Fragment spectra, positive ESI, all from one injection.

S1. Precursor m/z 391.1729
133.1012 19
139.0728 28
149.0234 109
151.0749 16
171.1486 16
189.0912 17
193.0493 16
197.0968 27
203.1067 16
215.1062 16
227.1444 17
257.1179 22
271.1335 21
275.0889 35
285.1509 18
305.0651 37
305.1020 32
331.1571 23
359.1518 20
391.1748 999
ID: Fragment formulas: 275.0889 C13H16NaO5+, 149.0234 C8H5O3+. Ion formula probably C19H28NaO7+. Estimated probability 0.77. RT = 791 s

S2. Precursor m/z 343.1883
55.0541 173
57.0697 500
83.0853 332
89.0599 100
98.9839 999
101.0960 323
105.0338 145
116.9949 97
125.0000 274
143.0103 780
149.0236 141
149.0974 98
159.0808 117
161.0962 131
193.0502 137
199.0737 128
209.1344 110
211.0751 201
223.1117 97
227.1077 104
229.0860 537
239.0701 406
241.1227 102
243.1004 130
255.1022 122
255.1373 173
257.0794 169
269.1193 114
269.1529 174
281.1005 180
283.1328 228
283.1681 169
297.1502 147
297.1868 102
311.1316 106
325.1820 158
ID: [M+H]+ of C14H31O7P; a weak lead is bis(2-butoxyethyl) 2-hydroxyethyl phosphate, CCCCOCCOP(=O)(OCCO)OCCOCCCC or something close to it. This scan alone may not settle the call. Estimated probability 0.50. RT = 794 s.
Possible structures for C14H31O7P [M+H]+ (probability): bis(2-butoxyethyl) 2-hydroxyethyl phosphate, CCCCOCCOP(=O)(OCCO)OCCOCCCC (18%); CCCCOCCOCCOP(=O)(O)OCCOCCCC (in silico) (3%); other (79%)

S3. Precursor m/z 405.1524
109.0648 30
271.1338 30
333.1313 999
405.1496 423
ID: Ion formula probably C19H26NaO8+. Estimated probability 0.58. RT = 796 s

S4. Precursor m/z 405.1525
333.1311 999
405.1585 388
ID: Ion formula probably C19H26NaO8+. Estimated probability 0.58. RT = 798 s

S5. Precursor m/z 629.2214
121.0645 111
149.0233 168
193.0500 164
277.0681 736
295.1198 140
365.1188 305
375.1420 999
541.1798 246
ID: Assigned ions: 375.1420 C18H24NaO7+, 277.0681 C12H14NaO6+, 149.0233 C8H5O3+. Likely formula C30H38O13 ([M+Na]+, ion C30H38NaO13+). Estimated probability 0.83. RT = 799 s

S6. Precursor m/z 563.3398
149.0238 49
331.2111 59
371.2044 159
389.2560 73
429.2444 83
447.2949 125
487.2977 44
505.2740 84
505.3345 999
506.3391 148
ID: Assigned ions: 505.3345 C24H50NaO9+, 371.2044 C17H32NaO7+. Likely formula C26H52O11 ([M+Na]+, ion C26H52NaO11+). Estimated probability 0.80. RT = 807 s.
Possible structures for C26H52O11 [M+Na]+ (probability): CC(O)COC(C)COC(C)COC(C)COC(C)COC(C)COC(C)COC(C)COCC(=O)O (in silico) (9%); CC(CO)OCC(C)OCC(C)OCC(C)OCC(C)OCC(C)OCC(C)OCC(C)OCC(=O)O (in silico) (6%); other (85%)

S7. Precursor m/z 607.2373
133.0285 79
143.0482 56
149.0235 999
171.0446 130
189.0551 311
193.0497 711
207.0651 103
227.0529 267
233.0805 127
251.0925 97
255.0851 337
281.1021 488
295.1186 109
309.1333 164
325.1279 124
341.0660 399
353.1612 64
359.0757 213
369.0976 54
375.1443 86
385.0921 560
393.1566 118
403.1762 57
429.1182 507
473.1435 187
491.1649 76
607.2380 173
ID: Assigned ions: 281.1021 C14H17O6+, 193.0497 C10H9O4+, 189.0551 C11H9O3+, 149.0235 C8H5O3+. Likely formula C28H40O13 ([M+Na]+, ion C28H40NaO13+). Estimated probability 0.75. RT = 816 s

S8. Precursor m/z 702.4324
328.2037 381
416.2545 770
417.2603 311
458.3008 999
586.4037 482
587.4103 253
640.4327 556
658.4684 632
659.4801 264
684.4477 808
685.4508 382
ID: Likely formula C38H59N3O9 ([M+H]+, ion C38H60N3O9+). This scan alone may not settle the call. Estimated probability 0.71. RT = 818 s

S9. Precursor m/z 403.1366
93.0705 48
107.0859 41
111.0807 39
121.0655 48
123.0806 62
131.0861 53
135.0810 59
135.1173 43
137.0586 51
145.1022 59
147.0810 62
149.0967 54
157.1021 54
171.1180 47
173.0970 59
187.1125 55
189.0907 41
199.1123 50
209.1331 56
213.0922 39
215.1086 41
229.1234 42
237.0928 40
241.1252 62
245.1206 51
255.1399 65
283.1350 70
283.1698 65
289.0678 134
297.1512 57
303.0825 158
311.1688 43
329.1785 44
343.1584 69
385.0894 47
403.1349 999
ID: Assigned ions: 289.0678 C13H14NaO6+, 123.0806 C8H11O+. Composition C19H24NaO8+; not identified further. RT = 819 s

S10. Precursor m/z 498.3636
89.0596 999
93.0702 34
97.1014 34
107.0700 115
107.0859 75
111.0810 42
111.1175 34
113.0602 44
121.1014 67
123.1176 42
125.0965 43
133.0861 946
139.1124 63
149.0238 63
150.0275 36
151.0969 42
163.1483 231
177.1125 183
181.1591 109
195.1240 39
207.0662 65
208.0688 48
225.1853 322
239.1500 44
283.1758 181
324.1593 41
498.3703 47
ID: Fragments: 133.0861 C6H13O3+, 89.0596 C4H9O2+. Likely formula C24H48O9 ([M+NH4]+, ion C24H52NO9+). Estimated probability 0.86. RT = 827 s

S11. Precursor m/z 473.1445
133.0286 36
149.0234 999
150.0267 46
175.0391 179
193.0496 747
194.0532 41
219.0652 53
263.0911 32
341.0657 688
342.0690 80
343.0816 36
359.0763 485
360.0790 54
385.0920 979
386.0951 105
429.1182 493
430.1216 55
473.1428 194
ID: Fragments: 385.0920 C20H17O8+, 149.0234 C8H5O3+. [M+H]+ of C24H24O10; a weak lead is O=C1OCCOCCOC(=O)c2cccc(c2)C(=O)OCCOCCOC(=O)c2cccc1c2 or something close to it. Estimated probability 0.52. RT = 834 s.
Possible structures for C24H24O10 [M+H]+ (probability): O=C1OCCOCCOC(=O)c2ccc(cc2)C(=O)OCCOCCOC(=O)c2ccc1cc2 (30%); O=C1OCCOCCOC(=O)c2cccc(c2)C(=O)OCCOCCOC(=O)c2cccc1c2 (10%); O=C1OCCOCCOC(=O)c2ccccc2C(=O)OCCOCCOC(=O)c2ccccc21 (5%); other (55%)

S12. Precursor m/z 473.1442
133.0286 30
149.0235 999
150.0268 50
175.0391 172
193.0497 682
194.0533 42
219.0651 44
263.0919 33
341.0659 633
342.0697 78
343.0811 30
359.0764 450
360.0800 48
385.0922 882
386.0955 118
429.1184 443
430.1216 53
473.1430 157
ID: Fragment formulas: 385.0922 C20H17O8+, 149.0235 C8H5O3+. [M+H]+ of C24H24O10; a weak lead is O=C1OCCOCCOC(=O)c2cccc(c2)C(=O)OCCOCCOC(=O)c2cccc1c2 or something close to it. Likely class: Carboxylic acids and derivatives. Estimated probability 0.52. RT = 835 s.
Possible structures for C24H24O10 [M+H]+ (probability): O=C1OCCOCCOC(=O)c2ccc(cc2)C(=O)OCCOCCOC(=O)c2ccc1cc2 (30%); O=C1OCCOCCOC(=O)c2cccc(c2)C(=O)OCCOCCOC(=O)c2cccc1c2 (10%); O=C1OCCOCCOC(=O)c2ccccc2C(=O)OCCOCCOC(=O)c2ccccc21 (5%); other (55%)

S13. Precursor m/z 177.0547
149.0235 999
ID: [M+H-H2O]+ of C10H10O4; best candidate, uncertain: Monoethyl phthalate, CCOC(=O)c1ccccc1C(=O)O. Estimated probability 0.63. RT = 842 s.
Possible structures for C10H10O4 [M+H-H2O]+ (probability): Monoethyl phthalate, CCOC(=O)c1ccccc1C(=O)O (63%); other (37%)

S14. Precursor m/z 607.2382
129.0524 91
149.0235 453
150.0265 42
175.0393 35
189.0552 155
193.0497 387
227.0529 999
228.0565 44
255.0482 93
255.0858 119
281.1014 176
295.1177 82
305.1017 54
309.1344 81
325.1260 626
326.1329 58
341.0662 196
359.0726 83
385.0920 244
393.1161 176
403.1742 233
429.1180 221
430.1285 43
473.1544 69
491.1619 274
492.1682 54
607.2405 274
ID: Ion formula probably C28H40NaO13+. This scan alone may not settle the call. Estimated probability 0.61. RT = 843 s

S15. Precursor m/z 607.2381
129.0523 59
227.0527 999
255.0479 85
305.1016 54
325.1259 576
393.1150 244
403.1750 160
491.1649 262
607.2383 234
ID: Ion formula probably C28H40NaO13+. This scan alone may not settle the call. Estimated probability 0.60. RT = 844 s

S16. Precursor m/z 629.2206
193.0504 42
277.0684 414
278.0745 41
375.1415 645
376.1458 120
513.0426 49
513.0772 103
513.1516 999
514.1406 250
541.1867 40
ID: Likely formula C30H38O13 ([M+Na]+, ion C30H38NaO13+). This scan alone may not settle the call. Estimated probability 0.92. RT = 845 s

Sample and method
Source given for the study: environmental samples
Mass spectrometer: Q Exactive
Preparation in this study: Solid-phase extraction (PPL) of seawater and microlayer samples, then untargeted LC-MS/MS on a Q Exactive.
Material: total organic matter
Extract: solid-phase extraction (PPL)
Setting: seaspray mesocosm
Title: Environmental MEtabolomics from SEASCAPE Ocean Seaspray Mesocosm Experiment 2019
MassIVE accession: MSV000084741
